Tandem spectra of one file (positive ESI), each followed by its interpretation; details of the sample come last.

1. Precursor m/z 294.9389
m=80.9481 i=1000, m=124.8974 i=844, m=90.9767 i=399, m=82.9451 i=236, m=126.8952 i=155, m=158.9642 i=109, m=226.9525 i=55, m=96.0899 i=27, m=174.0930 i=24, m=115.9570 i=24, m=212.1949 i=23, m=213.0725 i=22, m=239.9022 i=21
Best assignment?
Reads as inorganic or metal-containing ion. (p = 0.80). Observed at 0.6 min.

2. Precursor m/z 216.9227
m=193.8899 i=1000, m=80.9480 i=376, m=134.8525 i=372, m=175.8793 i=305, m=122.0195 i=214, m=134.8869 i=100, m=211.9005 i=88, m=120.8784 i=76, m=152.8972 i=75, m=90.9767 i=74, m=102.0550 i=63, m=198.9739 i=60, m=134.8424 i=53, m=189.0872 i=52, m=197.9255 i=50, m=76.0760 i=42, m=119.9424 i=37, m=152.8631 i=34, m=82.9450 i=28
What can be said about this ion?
Reads as inorganic or metal-containing ion. (p = 0.80). Observed at 0.6 min.

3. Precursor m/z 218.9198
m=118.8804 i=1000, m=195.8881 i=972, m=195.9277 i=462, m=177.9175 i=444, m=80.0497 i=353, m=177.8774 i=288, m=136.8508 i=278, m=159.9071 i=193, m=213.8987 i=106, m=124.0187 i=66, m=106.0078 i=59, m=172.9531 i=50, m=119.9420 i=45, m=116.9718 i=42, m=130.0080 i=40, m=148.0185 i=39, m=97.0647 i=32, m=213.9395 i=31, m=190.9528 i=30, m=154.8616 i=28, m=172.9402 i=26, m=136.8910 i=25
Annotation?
Reads as inorganic or metal-containing ion. (p = 0.80). Observed at 0.7 min.

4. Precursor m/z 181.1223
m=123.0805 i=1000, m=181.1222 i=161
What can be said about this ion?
Ion C11H17O2+, likely [M+H]+ of C11H16O2; structure open. (p = 0.87). Observed at 0.7 min.

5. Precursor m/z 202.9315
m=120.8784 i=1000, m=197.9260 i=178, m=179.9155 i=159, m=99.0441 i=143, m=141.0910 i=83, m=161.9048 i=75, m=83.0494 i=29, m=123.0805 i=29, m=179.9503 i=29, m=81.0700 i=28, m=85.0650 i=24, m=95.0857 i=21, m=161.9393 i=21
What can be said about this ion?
Reads as inorganic or metal-containing ion. (p = 0.80). Observed at 0.8 min.

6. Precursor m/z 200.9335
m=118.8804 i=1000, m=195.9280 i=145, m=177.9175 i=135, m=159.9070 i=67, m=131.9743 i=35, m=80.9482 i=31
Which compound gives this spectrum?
Reads as inorganic or metal-containing ion. (p = 0.80). Observed at 0.8 min.

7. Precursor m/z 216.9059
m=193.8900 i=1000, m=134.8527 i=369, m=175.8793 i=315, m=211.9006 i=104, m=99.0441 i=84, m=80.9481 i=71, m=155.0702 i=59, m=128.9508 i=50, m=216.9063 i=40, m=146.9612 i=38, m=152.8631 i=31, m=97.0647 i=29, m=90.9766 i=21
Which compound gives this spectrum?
Reads as inorganic or metal-containing ion. (p = 0.80). Observed at 0.8 min.

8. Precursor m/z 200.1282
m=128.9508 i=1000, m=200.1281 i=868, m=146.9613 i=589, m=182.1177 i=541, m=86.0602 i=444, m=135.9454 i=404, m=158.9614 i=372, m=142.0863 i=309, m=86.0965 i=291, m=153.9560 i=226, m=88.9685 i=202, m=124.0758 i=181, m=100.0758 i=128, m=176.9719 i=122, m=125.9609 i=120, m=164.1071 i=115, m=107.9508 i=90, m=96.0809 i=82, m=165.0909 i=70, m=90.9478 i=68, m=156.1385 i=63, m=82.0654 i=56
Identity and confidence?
Ion formula C10H18NO3+; adduct and structure open. This scan alone may not settle the call. Observed at 0.9 min.

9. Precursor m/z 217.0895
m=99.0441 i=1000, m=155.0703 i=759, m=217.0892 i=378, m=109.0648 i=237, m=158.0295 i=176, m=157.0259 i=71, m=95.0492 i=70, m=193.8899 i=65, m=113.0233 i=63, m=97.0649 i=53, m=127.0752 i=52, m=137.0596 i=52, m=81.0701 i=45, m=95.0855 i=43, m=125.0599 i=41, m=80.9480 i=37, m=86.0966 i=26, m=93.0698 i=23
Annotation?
Ion formula probably C10H17O3S+. (p = 0.80). Observed at 1.0 min.
Peak formulas, by exact mass: 217.0892 = C10H17O3S+ (precursor); 155.0703 = C8H11O3+ loss of C2H6S; 137.0596 = C8H9O2+ loss of C2H8OS; 125.0599 = C7H9O2+ loss of C3H8OS; 113.0233 = C5H5O3+ loss of C5H12S; 109.0648 = C7H9O+ loss of C3H8O2S; 99.0441 = C5H7O2+ loss of C5H10OS; 97.0649 = C6H9O+ loss of C4H8O2S; 95.0855 = C7H11+ loss of C3H6O3S; 95.0492 = C6H7O+ loss of C4H10O2S; 81.0701 = C6H9+ loss of C4H8O3S

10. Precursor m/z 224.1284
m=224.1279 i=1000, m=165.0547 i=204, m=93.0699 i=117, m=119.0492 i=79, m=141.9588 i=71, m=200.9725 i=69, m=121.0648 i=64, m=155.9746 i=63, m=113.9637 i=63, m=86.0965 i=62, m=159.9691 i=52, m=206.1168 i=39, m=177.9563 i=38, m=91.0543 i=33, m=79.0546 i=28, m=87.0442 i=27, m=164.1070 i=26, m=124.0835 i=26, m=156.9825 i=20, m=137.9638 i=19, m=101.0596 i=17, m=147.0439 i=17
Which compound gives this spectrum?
Ion formula probably C12H18NO3+. (p = 0.90). Observed at 1.0 min.
Peak formulas, by exact mass: 224.1279 = C12H18NO3+ (precursor); 206.1168 = C12H16NO2+ loss of H2O; 165.0547 = C9H9O3+ loss of C3H9N; 164.1070 = C10H14NO+ loss of C2H4O2; 147.0439 = C9H7O2+ loss of C3H11NO; 121.0648 = C8H9O+ loss of C4H9NO2; 119.0492 = C8H7O+ loss of C4H11NO2; 101.0596 = C5H9O2+ loss of C7H9NO; 93.0699 = C7H9+ loss of C5H9NO3; 91.0543 = C7H7+ loss of C5H11NO3; 87.0442 = C4H7O2+ loss of C8H11NO; 86.0965 = C5H12N+ loss of C7H6O3; 79.0546 = C6H7+ loss of C6H11NO3

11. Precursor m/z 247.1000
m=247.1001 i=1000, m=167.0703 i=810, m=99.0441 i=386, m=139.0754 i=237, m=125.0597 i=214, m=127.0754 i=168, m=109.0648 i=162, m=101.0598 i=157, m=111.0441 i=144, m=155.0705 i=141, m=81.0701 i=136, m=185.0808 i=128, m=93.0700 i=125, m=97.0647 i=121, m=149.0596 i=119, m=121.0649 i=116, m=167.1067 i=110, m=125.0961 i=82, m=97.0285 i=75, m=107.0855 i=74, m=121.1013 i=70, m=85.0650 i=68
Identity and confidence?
Candidate ion formulas, none certain: C11H19O4S+ (100% of fragment height). Top candidate: [M+H]+ of C11H18O4S. Under C11H19O4S+: fragment formulas: 185.0808 C9H13O4+, 167.1067 C10H15O2+, 167.0703 C9H11O3+, 155.0705 C8H11O3+, 149.0596 C9H9O2+, 139.0754 C8H11O2+, 125.0597 C7H9O2+, 121.0649 C8H9O+, 111.0441 C6H7O2+, 109.0648 C7H9O+, 107.0855 C8H11+, 101.0598 C5H9O2+, 99.0441 C5H7O2+, 97.0647 C6H9O+, 97.0285 C5H5O2+, 93.0700 C7H9+, 85.0650 C5H9O+, 81.0701 C6H9+. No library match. Observed at 1.0 min.

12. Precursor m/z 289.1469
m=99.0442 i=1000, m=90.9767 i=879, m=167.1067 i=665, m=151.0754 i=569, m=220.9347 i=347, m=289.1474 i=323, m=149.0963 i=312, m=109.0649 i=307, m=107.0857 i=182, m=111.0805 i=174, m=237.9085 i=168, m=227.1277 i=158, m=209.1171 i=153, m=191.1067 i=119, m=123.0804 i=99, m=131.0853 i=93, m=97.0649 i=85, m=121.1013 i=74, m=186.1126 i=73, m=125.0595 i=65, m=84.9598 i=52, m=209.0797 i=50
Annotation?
Low-mass fragments fit 167.1067 C10H15O2+, 131.0853 C10H11+, 125.0595 C7H9O2+, 111.0805 C7H11O+, 109.0649 C7H9O+, 107.0857 C8H11+, 99.0442 C5H7O2+, 97.0649 C6H9O+. No formula scored well. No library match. Observed at 1.0 min.

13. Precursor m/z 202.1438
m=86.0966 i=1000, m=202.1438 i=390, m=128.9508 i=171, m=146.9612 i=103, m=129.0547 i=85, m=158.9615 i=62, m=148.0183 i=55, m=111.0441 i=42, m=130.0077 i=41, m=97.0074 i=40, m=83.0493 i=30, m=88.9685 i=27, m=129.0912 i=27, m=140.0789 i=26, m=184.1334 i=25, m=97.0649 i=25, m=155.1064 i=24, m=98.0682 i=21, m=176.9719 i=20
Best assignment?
Ion formula probably C10H20NO3+. (p = 0.83). Observed at 1.0 min.
Peak formulas, by exact mass: 202.1438 = C10H20NO3+ (precursor); 129.0547 = C6H9O3+ loss of C4H11N; 111.0441 = C6H7O2+ loss of C4H13NO; 86.0966 = C5H12N+ loss of C5H8O3

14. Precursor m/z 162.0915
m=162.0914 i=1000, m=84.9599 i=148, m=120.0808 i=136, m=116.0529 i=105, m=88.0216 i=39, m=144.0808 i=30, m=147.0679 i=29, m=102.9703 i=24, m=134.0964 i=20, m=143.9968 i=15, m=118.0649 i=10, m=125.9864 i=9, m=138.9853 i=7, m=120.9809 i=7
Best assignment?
Ion formula probably C10H12NO+. Observed at 1.1 min.

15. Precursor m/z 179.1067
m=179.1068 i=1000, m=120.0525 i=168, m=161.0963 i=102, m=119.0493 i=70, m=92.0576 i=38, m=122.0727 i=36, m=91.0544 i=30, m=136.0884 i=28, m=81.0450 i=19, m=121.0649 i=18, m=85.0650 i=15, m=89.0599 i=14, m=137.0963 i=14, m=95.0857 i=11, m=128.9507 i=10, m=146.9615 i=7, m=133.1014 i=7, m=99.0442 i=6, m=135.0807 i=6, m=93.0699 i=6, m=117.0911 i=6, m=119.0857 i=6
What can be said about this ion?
Ion C11H15O2+, likely [M+H]+ of C11H14O2; structure open. (p = 0.82). Observed at 1.1 min.
Peak formulas, by exact mass: 179.1068 = C11H15O2+ (precursor); 161.0963 = C11H13O+ loss of H2O; 137.0963 = C9H13O+ loss of C2H2O; 136.0884 = C9H12O+•; 122.0727 = C8H10O+•; 121.0649 = C8H9O+ loss of C3H6O; 119.0493 = C8H7O+ loss of C3H8O; 95.0857 = C7H11+ loss of C4H4O2; 91.0544 = C7H7+ loss of C4H8O2; 85.0650 = C5H9O+ loss of C6H6O

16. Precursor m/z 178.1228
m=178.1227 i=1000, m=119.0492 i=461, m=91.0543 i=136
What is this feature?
Ion formula C11H16NO+; adduct and structure open. (p = 1.00). Observed at 1.2 min.
Peak formulas, by exact mass: 178.1227 = C11H16NO+ (precursor); 119.0492 = C8H7O+ loss of C3H9N; 91.0543 = C7H7+ loss of C4H9NO

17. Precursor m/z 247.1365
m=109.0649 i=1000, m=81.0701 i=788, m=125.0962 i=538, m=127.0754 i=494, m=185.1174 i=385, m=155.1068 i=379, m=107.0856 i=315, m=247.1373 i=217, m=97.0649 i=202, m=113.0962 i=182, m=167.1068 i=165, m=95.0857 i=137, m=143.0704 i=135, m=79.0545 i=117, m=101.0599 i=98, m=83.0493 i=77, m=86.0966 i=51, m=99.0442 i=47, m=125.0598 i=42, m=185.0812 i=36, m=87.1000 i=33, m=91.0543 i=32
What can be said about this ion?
Candidate ion formulas, none certain: C12H23O3S+ (93% of fragment height). Top candidate: [M+H]+ of C12H22O3S. Under C12H23O3S+: main product ions: 185.1174 C10H17O3+, 167.1068 C10H15O2+, 155.1068 C9H15O2+, 143.0704 C7H11O3+, 125.0598 C7H9O2+, 113.0962 C7H13O+, 109.0649 C7H9O+, 107.0856 C8H11+, 101.0599 C5H9O2+, 99.0442 C5H7O2+, 97.0649 C6H9O+, 95.0857 C7H11+, 83.0493 C5H7O+, 81.0701 C6H9+, 79.0545 C6H7+. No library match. Observed at 1.2 min.

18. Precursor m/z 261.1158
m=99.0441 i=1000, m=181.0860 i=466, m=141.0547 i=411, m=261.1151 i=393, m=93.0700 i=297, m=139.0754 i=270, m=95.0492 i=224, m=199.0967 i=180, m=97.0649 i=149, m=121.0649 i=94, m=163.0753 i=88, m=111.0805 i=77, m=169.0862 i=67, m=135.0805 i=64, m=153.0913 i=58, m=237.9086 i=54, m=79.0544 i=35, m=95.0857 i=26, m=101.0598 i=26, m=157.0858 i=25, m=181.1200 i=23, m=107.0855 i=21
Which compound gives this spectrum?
Candidate ion formulas, none certain: C12H21O4S+ (95% of fragment height). Under C12H21O4S+: assigned ions: 199.0967 C10H15O4+, 181.0860 C10H13O3+, 169.0862 C9H13O3+, 163.0753 C10H11O2+, 153.0913 C9H13O2+, 141.0547 C7H9O3+, 139.0754 C8H11O2+, 121.0649 C8H9O+, 111.0805 C7H11O+, 99.0441 C5H7O2+, 97.0649 C6H9O+, 95.0492 C6H7O+, 93.0700 C7H9+. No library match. Observed at 1.2 min.

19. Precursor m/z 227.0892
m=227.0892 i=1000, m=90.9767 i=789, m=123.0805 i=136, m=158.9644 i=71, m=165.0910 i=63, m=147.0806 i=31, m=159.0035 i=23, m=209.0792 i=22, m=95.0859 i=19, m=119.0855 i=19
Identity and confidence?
Ion formula probably C9H16NaO5+. Observed at 1.2 min.

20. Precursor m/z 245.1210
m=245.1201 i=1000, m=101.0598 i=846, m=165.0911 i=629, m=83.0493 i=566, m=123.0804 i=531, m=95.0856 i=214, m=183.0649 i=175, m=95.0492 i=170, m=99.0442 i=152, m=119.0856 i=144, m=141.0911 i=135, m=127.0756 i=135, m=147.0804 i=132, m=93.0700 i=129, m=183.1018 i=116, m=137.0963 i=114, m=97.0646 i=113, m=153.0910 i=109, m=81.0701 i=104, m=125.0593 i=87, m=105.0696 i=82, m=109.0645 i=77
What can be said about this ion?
Candidate ion formulas, none certain: C12H21O3S+ (92% of fragment height). Under C12H21O3S+: fragments: 183.1018 C10H15O3+, 153.0910 C9H13O2+, 147.0804 C10H11O+, 141.0911 C8H13O2+, 137.0963 C9H13O+, 125.0593 C7H9O2+, 119.0856 C9H11+, 109.0645 C7H9O+, 105.0696 C8H9+, 101.0598 C5H9O2+, 99.0442 C5H7O2+, 97.0646 C6H9O+, 95.0856 C7H11+, 95.0492 C6H7O+, 93.0700 C7H9+, 83.0493 C5H7O+, 81.0701 C6H9+. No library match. Observed at 1.2 min.

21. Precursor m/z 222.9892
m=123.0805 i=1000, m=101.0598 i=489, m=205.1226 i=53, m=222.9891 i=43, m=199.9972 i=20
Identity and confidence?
No formula scored well. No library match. Observed at 1.3 min.

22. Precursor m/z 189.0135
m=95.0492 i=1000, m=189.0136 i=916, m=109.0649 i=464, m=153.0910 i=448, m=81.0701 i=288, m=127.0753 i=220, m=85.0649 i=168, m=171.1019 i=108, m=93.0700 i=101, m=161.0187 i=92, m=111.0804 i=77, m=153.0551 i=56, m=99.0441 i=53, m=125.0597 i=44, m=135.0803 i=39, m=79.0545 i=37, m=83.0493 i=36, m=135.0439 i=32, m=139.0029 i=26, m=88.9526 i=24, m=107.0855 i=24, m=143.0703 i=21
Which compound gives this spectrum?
No formula scored well. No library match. Observed at 1.3 min.

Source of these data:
Acquired on: Q Exactive
Run type: blank
Data set: DOM - Patagonia Fjord
